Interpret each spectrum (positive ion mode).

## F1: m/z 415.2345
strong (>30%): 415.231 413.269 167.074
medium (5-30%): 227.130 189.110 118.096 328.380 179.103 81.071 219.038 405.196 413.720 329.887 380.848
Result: Ion formula probably C21H35O8+. This ion alone may not settle the call. Some main peaks are unassigned, so the spectrum may be mixed. Retention 4.3 min.

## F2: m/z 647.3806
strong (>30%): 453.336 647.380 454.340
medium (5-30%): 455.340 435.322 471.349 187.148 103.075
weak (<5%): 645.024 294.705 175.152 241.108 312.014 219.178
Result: [M+H]+ of C36H54O10; a weak lead is CC1(C(=O)O)CCC2(C)CCC3(C)C(=CC(=O)C4C5(C)CCC(OC6OC(C(=O)O)C(O)C(O)C6O)C(C)(C)C5CCC43C)C2C1 or something close to it. Confidence 0.55. Retention 4.4 min.
Possible structures for C36H54O10 [M+H]+ (probability): CC1(C(=O)O)CCC2(C)CCC3(C)C(=CC(=O)C4C5(C)CCC(OC6OC(C(=O)O)C(O)C(O)C6O)C(C)(C)C5CCC43C)C2C1, p=0.55; CC1(C(=O)O)CCC2(C)CCC3(C)C(=CC(=O)C4C5(C)CCC(OC(=O)C(O)C(O)C(O)C(O)C=O)C(C)(C)C5CCC43C)C2C1, p=0.05; CC1(C(=O)O)CCC2(C)CCC3(C)C(=C2C1)C=C(OC1OC(C(=O)O)C(O)C(O)C1O)C1C2(C)CCC(O)C(C)(C)C2CCC13C, p=0.03; something else, p=0.37
Peaks: 103.075: C5H11O2+; 187.148: C14H19+; 241.108: C12H17O5+; 435.322: C30H43O2+; 453.336: C30H45O3+; 471.349: C30H47O4+; 647.380: C36H55O10+ precursor

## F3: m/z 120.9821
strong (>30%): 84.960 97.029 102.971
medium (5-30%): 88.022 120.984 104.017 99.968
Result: Reads as inorganic or metal-containing ion. A better scan would help confirm this. Confidence 0.72. Retention 4.5 min.

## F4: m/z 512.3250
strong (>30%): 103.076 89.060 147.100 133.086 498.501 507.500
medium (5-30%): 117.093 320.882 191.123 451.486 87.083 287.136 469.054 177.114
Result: Fragments with one fitting formula: 117.093 C6H13O2+, 89.060 C4H9O2+. Commonly read as 89.060 (polyethylene glycol unit), though other structures fit. Ranked ion formulas (unconfirmed): C27H46NO8+ (score 0.09, explains 51%). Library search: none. Retention 4.5 min.

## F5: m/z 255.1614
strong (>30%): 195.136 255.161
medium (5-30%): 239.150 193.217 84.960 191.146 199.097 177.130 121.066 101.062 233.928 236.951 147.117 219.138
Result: Likely formula C14H22O4 ([M+H]+, ion C14H23O4+). A better scan would help confirm this. Confidence 0.81. Retention 4.5 min.
Peaks: 121.066: C8H9O+; 147.117: C11H15+; 195.136: C12H19O2+; 199.097: C10H15O4+; 219.138: C14H19O2+; 255.161: C14H23O4+ precursor

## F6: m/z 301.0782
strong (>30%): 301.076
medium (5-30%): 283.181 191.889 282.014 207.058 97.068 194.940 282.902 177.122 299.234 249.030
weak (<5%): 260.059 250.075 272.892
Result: Ion formula probably C18H15NaOP+. This ion alone may not settle the call. Retention 4.5 min.

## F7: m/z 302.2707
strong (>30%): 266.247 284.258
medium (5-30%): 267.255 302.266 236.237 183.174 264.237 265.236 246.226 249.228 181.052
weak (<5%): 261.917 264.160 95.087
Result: Likely formula C17H35NO3 ([M+H]+, ion C17H36NO3+). A better scan would help confirm this. Confidence 0.73. Retention 4.6 min.
Peaks: 95.087: C7H11+; 183.174: C12H23O+; 236.237: C16H30N+; 266.247: C17H32NO+; 284.258: C17H34NO2+; 302.266: C17H36NO3+ precursor

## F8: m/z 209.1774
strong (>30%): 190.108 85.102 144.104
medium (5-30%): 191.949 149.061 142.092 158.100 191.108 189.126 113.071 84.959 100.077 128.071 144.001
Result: No formula scored well. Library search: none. Retention 4.6 min.

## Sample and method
Species: Homo sapiens
Instrument: maXis
Method: C18 reverse phase, ESI positive, maXis
Material: facial skin swab
Extract: ethanol-water 1:1
Clinical group: healthy
Data set: Shiseido skin samples
MassIVE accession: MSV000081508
